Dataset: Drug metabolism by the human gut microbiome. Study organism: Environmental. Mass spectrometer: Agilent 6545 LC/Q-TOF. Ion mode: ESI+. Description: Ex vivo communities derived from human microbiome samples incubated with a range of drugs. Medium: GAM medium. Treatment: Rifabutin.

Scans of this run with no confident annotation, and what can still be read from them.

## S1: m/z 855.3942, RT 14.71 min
**s (above 30% of base peak)** 855.393 [C45H60KN4O10+ (precursor)]	799.348
**m (5-30%)** 798.334 [C42H53KN3O10+ (C3H7N lost)]	613.231	585.234	151.076
**w (below 5%)** 838.959	795.373 [C43H56KN4O8+ (C2H4O2 lost)]	773.895	754.276 [C39H45KN3O10+ (C6H15N lost)]	747.369	739.295 [C40H48KN2O9+ (C5H12N2O lost)]	737.321 [C41H50KN2O8+ (C4H10N2O2 lost)]	679.284	641.254	633.330	544.167	510.273	455.089	161.096 [C11H13O+]	152.076	111.083
-> Tentative composition C45H60KN4O10+. This ion alone may not settle the call.

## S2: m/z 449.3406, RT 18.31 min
**s (above 30% of base peak)** 238.100	224.082	221.096 [C16H13O+]	199.073 [C13H11O2+]	193.099	187.075 [C12H11O2+]	183.078	171.080 [C12H11O+]	133.027 [C8H5O2+]
**m (5-30%)** 235.114	227.109	225.090 [C15H13O2+]	211.111 [C15H15O+]	211.072	207.115 [C16H15+]	197.094 [C14H13O+]	169.064 [C12H9O+]	131.087	119.084 [C9H11+]	111.116 [C8H15+]	109.099 [C8H13+]	105.033 [C7H5O+]
-> C31H45O2+; most likely C31H44O2 as [M+H]+. No structure assigned. Class: Prenol lipids.
Chance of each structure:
  Phytonadione epoxide, (E,2S,3R)-, CC(=CCC12OC1(C)C(=O)c1ccccc1C2=O)CCCC(C)CCCC(C)CCCC(C)C as [M+H-H2O]+: 0.09
  CC(C=CCC(C)CCCC(C)CCCC(C)C)=CC=C1C(=O)c2ccccc2C(=O)C1C as [M+H]+ (in silico): 0.06
  C#CC(C)(CCCC(C)CCCC(C)CCCC(C)C)C1=C(C)C(=O)c2ccccc2C1=O as [M+H]+: 0.03
  not listed: 0.82

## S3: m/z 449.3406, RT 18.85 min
**s (above 30% of base peak)** 225.092 [C15H13O2+]	187.074 [C12H11O2+]
**m (5-30%)** 251.108	235.112 [C17H15O+]	224.083	221.093	211.112 [C15H15O+]	211.073 [C14H11O2+]	199.074 [C13H11O2+]	197.093	196.088	183.079 [C13H11O+]	181.100 [C14H13+]	181.067	173.057	171.082	161.060 [C10H9O2+]	159.080 [C11H11O+]	155.081	133.028 [C8H5O2+]	131.084 [C10H11+]	105.032 [C7H5O+]
-> C31H45O2+; most likely C31H44O2 as [M+H]+. No structure assigned. Class: Prenol lipids.
Chance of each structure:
  Phytonadione epoxide, (E,2S,3R)-, CC(=CCC12OC1(C)C(=O)c1ccccc1C2=O)CCCC(C)CCCC(C)CCCC(C)C as [M+H-H2O]+: 0.09
  CC(C=CCC(C)CCCC(C)CCCC(C)C)=CC=C1C(=O)c2ccccc2C(=O)C1C as [M+H]+ (in silico): 0.06
  C#CC(C)(CCCC(C)CCCC(C)CCCC(C)C)C1=C(C)C(=O)c2ccccc2C1=O as [M+H]+: 0.03
  not listed: 0.82

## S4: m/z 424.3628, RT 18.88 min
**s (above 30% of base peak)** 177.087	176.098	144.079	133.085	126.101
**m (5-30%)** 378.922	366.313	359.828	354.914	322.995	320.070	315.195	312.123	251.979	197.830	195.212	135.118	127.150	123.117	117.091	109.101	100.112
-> Tentatively Laureth-5, CCCCCCCCCCCCOCCOCCOCCOCCOCCO or a related isomer (C22H46O6, [M+NH4]+). Some main peaks are unassigned, so the spectrum may be mixed.

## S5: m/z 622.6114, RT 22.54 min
**s (above 30% of base peak)** 264.269 [C18H34N+]
**m (5-30%)** 340.356 [C22H46NO+]	282.267	175.027
**w (below 5%)** 344.747	340.239	252.268 [C17H34N+]	236.237	171.982
-> Likely the lipid Cer 40:1;O2 (C40H79NO3, [M+H]+).

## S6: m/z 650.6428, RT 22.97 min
**s (above 30% of base peak)** 632.637 [C42H82NO2+ (H2O lost)]	284.294 [C18H38NO+]	266.282 [C18H36N+]	109.099 [C8H13+]
**m (5-30%)** 624.983	614.637	406.298	392.407	390.359	369.193	298.316	283.033	267.286	254.281 [C17H36N+]	218.827	207.207	166.957	151.926	141.073	109.123
**w (below 5%)** 633.648	266.101
-> A weak lead: Cer 42:1;O2, C42H83NO3, [M+H]+.

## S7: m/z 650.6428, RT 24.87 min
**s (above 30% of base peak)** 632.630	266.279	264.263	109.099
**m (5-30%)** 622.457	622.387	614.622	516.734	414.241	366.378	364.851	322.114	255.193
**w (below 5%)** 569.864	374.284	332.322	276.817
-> C42H84NO3+; most likely C42H83NO3 as [M+H]+. No structure assigned. Some main peaks are unassigned, so the spectrum may be mixed.
